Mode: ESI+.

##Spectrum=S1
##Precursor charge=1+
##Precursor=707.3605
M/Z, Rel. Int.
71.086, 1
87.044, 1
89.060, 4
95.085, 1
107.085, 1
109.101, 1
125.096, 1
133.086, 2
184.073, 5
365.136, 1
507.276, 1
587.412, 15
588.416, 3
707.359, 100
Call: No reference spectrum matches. No confident formula. Fragments with one fitting formula: 133.086 C6H13O3+, 125.096 C8H13O+, 109.101 C8H13+, 107.085 C8H11+, 95.085 C7H11+, 89.060 C4H9O2+, 87.044 C4H7O2+, 71.086 C5H11+. Commonly read as 89.060 (polyethylene glycol unit), though other structures fit. tR 6.9 min.

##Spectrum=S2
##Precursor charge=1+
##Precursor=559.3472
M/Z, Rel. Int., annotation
57.070, 31, C4H9+
71.086, 12, C5H11+
89.060, 32, C4H9O2+
97.101, 46, C7H13+
107.085, 13, C8H11+
125.096, 73, C8H13O+
127.111, 20, C8H15O+
133.086, 15, C6H13O3+
189.112, 71, C9H17O4+
227.128, 100, C12H19O4+
371.242, 61, C20H35O6+
397.221, 38, C21H33O7+
415.232, 36, C21H35O8+
541.336, 22, C29H49O9+ (H2O lost)
Call: Tentative composition C29H51O10+. tR 7.0 min.

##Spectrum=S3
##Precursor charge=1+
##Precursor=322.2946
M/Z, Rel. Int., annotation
57.070, 26, C4H9+
71.086, 23, C5H11+
81.070, 3, 
85.101, 19, C6H13+
89.060, 100, 
95.086, 4, 
99.117, 3, 
107.070, 7, C4H11O3+
130.086, 7, 
133.086, 27, 
151.096, 82, C6H15O4+
152.100, 3, 
305.269, 28, C17H37O4+ (NH3 lost)
306.271, 3, 
Call: Likely 2-[2-(2-undecoxyethoxy)ethoxy]ethanol, CCCCCCCCCCCOCCOCCOCCO or a close isomer (C17H36O4, [M+NH4]+). Class: Organooxygen compounds. (p = 0.72). tR 6.9 min.
Structure candidates for C17H36O4 [M+NH4]+, most likely first: 2-[2-(2-undecoxyethoxy)ethoxy]ethanol, CCCCCCCCCCCOCCOCCOCCO (0.72); not listed (0.28)

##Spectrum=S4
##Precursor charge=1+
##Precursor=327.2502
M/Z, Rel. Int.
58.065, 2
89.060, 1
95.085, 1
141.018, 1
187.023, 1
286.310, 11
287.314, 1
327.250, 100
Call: The ion is C17H36NaO4+. Another ion of the same compound would help confirm this. tR 6.9 min.

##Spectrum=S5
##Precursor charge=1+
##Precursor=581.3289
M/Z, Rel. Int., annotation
57.070, 5, C4H9+
89.060, 5, C4H9O2+
97.101, 3, C7H13+
109.101, 2, C8H13+
125.096, 6, C8H13O+
127.112, 3, C8H15O+
133.086, 2, C6H13O3+
189.112, 6, C9H17O4+
211.094, 13, C9H16NaO4+
227.127, 8, C12H19O4+
371.242, 4, C20H35O6+
393.224, 19, C20H34NaO6+
437.214, 9, C21H34NaO8+
581.328, 100, precursor
Call: Tentative composition C29H50NaO10+. tR 7.0 min.

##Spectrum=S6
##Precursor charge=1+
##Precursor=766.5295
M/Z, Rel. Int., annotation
57.070, 15, C4H9+
71.086, 33, C5H11+
85.101, 21, C6H13+
87.044, 27, C4H7O2+
89.060, 100, C4H9O2+
121.065, 11, C8H9O+
131.070, 10, C6H11O3+
133.086, 64, C6H13O3+
147.080, 8, C10H11O+
165.091, 7, C10H13O2+
175.097, 7, C8H15O4+
177.112, 22, C8H17O4+
247.205, 19, C17H27O+
291.232, 23, C19H31O2+
Call: [M+NH4]+ of C39H72O13; a weak lead is CCCCCCCCCc1ccc(OCCOCCOCCOCCOCCOCCOCCOCCOCCOCCOCCOCCO)cc1 or something close to it. (p = 0.52). tR 7.0 min.
Structure candidates for C39H72O13 [M+NH4]+, most likely first: CCCCCCCCCc1ccc(OCCOCCOCCOCCOCCOCCOCCOCCOCCOCCOCCOCCO)cc1 (0.33); CCCCCCC(C)(C)c1ccc(OCCOCCOCCOCCOCCOCCOCCOCCOCCOCCOCCOCCO)cc1 (0.04); not listed (0.63)

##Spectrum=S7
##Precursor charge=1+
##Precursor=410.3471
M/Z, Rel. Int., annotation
57.070, 29, C4H9+
71.086, 26, C5H11+
73.065, 4, C4H9O+
85.101, 26, C6H13+
89.060, 100, 
130.086, 5, 
133.086, 52, 
151.096, 4, 
177.112, 13, 
195.123, 4, C8H19O5+
239.149, 22, C10H23O6+
243.232, 6, 
393.321, 35, C21H45O6+ (NH3 lost)
394.324, 5, 
Call: [M+NH4]+ of C21H44O6; a weak lead is 2-[2-[2-[2-(2-undecoxyethoxy)ethoxy]ethoxy]ethoxy]ethanol, CCCCCCCCCCCOCCOCCOCCOCCOCCO or something close to it. Class: Organooxygen compounds. (p = 0.57). tR 6.9 min.
Structure candidates for C21H44O6 [M+NH4]+, most likely first: 2-[2-[2-[2-(2-undecoxyethoxy)ethoxy]ethoxy]ethoxy]ethanol, CCCCCCCCCCCOCCOCCOCCOCCOCCO (0.57); CC(C)CCCCCCCCOCCOCCOCCOCCOCCO (0.06); CCCCCCCC(C)CCOCCOCCOCCOCCOCCO (0.05); CCC(C)CCCCCCCOCCOCCOCCOCCOCCO (0.05); not listed (0.27)

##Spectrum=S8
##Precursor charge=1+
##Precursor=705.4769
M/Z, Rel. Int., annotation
57.070, 15, C4H9+
71.085, 35, C5H11+
85.101, 21, C6H13+
87.044, 28, C4H7O2+
89.060, 100, C4H9O2+
121.065, 12, C8H9O+
130.086, 7, 
131.070, 9, C6H11O3+
133.086, 63, C6H13O3+
147.080, 7, C10H11O+
165.091, 8, C10H13O2+
177.112, 18, C8H17O4+
247.205, 17, C17H27O+
291.231, 23, C19H31O2+
Call: [M+H]+ of C37H68O12; a weak lead is CCCCCCCCCc1ccc(OCCOCCOCCOCCOCCOCCOCCOCCOCCOCCOCCO)cc1 or something close to it. Class: Phenol ethers. (p = 0.52). tR 7.0 min.
Structure candidates for C37H68O12 [M+H]+, most likely first: CCCCCCCCCc1ccc(OCCOCCOCCOCCOCCOCCOCCOCCOCCOCCOCCO)cc1 (0.30); not listed (0.70)

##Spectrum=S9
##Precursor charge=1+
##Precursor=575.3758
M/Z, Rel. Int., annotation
89.060, 1, C4H9O2+
97.101, 1, C7H13+
125.096, 1, C8H13O+
189.112, 1, C9H17O4+
227.128, 1, C12H19O4+
369.226, 1, C18H34NaO6+
375.198, 2, C16H32NaO8+
455.335, 1, 
575.375, 100, precursor
Call: Ion C28H56NaO10+, likely [M+Na]+ of C28H56O10; structure open. A better scan would help confirm this. (p = 0.81). tR 6.9 min.

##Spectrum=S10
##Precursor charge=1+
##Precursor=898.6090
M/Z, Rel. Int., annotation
71.086, 30, C5H11+
85.101, 20, C6H13+
87.044, 36, C4H7O2+
89.060, 100, C4H9O2+
121.065, 10, C8H9O+
130.086, 6, 
131.070, 13, C6H11O3+
133.086, 67, C6H13O3+
147.080, 8, C10H11O+
175.096, 9, C8H15O4+
177.112, 23, C8H17O4+
247.205, 22, C17H27O+
291.231, 23, C19H31O2+
898.613, 11, precursor
Call: [M+NH4]+ of C45H84O16; a weak lead is CCCCCCCCCc1ccc(OCCOCCOCCOCCOCCOCCOCCOCCOCCOCCOCCOCCOCCOCCOCCO)cc1 or something close to it. (p = 0.52). tR 7.0 min.
Structure candidates for C45H84O16 [M+NH4]+, most likely first: CCCCCCCCCc1ccc(OCCOCCOCCOCCOCCOCCOCCOCCOCCOCCOCCOCCOCCOCCOCCO)cc1 (0.39); CCC(C)CCC(CC)c1ccc(OCCOCCOCCOCCOCCOCCOCCOCCOCCOCCOCCOCCOCCOCCOCCO)cc1 (0.04); not listed (0.57)

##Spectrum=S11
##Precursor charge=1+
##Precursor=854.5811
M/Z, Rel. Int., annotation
71.086, 33, C5H11+
85.101, 21, C6H13+
87.044, 34, C4H7O2+
89.060, 100, C4H9O2+
121.065, 10, C8H9O+
130.086, 7, 
131.070, 13, C6H11O3+
133.086, 67, C6H13O3+
147.080, 8, C10H11O+
175.096, 9, C8H15O4+
177.112, 21, C8H17O4+
247.205, 21, C17H27O+
291.231, 24, C19H31O2+
854.583, 9, precursor
Call: [M+NH4]+ of C43H80O15; a weak lead is CCCCCCCCCc1ccc(OCCOCCOCCOCCOCCOCCOCCOCCOCCOCCOCCOCCOCCOCCO)cc1 or something close to it. Class: Phenol ethers. (p = 0.52). tR 7.0 min.
Structure candidates for C43H80O15 [M+NH4]+, most likely first: CCCCCCCCCc1ccc(OCCOCCOCCOCCOCCOCCOCCOCCOCCOCCOCCOCCOCCOCCO)cc1 (0.33); CCC(C)CCC(CC)c1ccc(OCCOCCOCCOCCOCCOCCOCCOCCOCCOCCOCCOCCOCCOCCO)cc1 (0.06); CCCCCCC(C)(C)c1ccc(OCCOCCOCCOCCOCCOCCOCCOCCOCCOCCOCCOCCOCCOCCO)cc1 (0.04); not listed (0.57)

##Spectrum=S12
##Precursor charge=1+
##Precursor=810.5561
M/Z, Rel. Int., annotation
57.070, 14, C4H9+
71.086, 36, C5H11+
85.101, 23, C6H13+
87.044, 30, C4H7O2+
89.060, 100, C4H9O2+
121.065, 10, C8H9O+
131.070, 11, C6H11O3+
133.086, 66, C6H13O3+
147.080, 8, C10H11O+
175.096, 7, C8H15O4+
177.112, 21, C8H17O4+
247.205, 20, C17H27O+
291.231, 23, C19H31O2+
810.559, 7, precursor
Call: [M+NH4]+ of C41H76O14; a weak lead is CCCCCCCCCc1ccc(OCCOCCOCCOCCOCCOCCOCCOCCOCCOCCOCCOCCOCCO)cc1 or something close to it. (p = 0.52). tR 7.0 min.
Structure candidates for C41H76O14 [M+NH4]+, most likely first: CCCCCCCCCc1ccc(OCCOCCOCCOCCOCCOCCOCCOCCOCCOCCOCCOCCOCCO)cc1 (0.23); CCCCCCC(C)(C)c1ccc(OCCOCCOCCOCCOCCOCCOCCOCCOCCOCCOCCOCCOCCO)cc1 (0.05); CCC(C)CCC(CC)c1ccc(OCCOCCOCCOCCOCCOCCOCCOCCOCCOCCOCCOCCOCCO)cc1 (0.05); CCCCCC(C)(CC)c1ccc(OCCOCCOCCOCCOCCOCCOCCOCCOCCOCCOCCOCCOCCO)cc1 (0.03); not listed (0.64)

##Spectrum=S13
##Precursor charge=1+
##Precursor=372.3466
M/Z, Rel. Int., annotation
57.070, 2, 
283.263, 100, C18H35O2+ (C4H11NO lost)
284.266, 12, 
372.347, 39, precursor
Call: Likely 2-hexadecanoyloxyethyl-(2-hydroxyethyl)-dimethylazanium, CCCCCCCCCCCCCCCC(=O)OCC[N+](C)(C)CCO or a close isomer (C22H46NO3, [M]+). (p = 0.82). tR 7.0 min.
Structure candidates for C22H46NO3 [M]+, most likely first: 2-hexadecanoyloxyethyl-(2-hydroxyethyl)-dimethylazanium, CCCCCCCCCCCCCCCC(=O)OCC[N+](C)(C)CCO (0.82); not listed (0.18)

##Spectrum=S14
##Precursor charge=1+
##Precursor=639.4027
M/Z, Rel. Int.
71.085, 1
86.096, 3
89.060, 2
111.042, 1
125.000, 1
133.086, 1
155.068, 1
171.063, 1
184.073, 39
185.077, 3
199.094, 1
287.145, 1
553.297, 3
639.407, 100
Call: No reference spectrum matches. No confident formula. Fragments with one fitting formula: 89.060 C4H9O2+, 86.096 C5H12N+. tR 7.0 min.

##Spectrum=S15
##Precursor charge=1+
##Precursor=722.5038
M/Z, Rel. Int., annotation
57.070, 15, C4H9+
71.086, 36, C5H11+
85.101, 22, C6H13+
87.044, 24, C4H7O2+
89.060, 100, C4H9O2+
121.065, 12, C8H9O+
131.070, 10, C6H11O3+
133.086, 65, C6H13O3+
147.080, 8, C10H11O+
165.091, 7, C10H13O2+
177.112, 21, C8H17O4+
247.205, 21, C17H27O+
291.231, 25, C19H31O2+
722.506, 8, precursor
Call: [M+NH4]+ of C37H68O12; a weak lead is CCCCCCCCCc1ccc(OCCOCCOCCOCCOCCOCCOCCOCCOCCOCCOCCO)cc1 or something close to it. (p = 0.53). tR 7.0 min.
Structure candidates for C37H68O12 [M+NH4]+, most likely first: CCCCCCCCCc1ccc(OCCOCCOCCOCCOCCOCCOCCOCCOCCOCCOCCO)cc1 (0.37); CCCCCCC(C)(C)c1ccc(OCCOCCOCCOCCOCCOCCOCCOCCOCCOCCOCCO)cc1 (0.11); CCC(C)CCC(CC)c1ccc(OCCOCCOCCOCCOCCOCCOCCOCCOCCOCCOCCO)cc1 (0.06); not listed (0.46)

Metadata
Source given for the study: built environment
Acquired on: Q Exactive
Run details: material: metal surface swab; extract: 50% ethanol; method: C18 positive ESI Q Exactive Plus; setting: office building; surface location: door_handle_labOrOffice
Project: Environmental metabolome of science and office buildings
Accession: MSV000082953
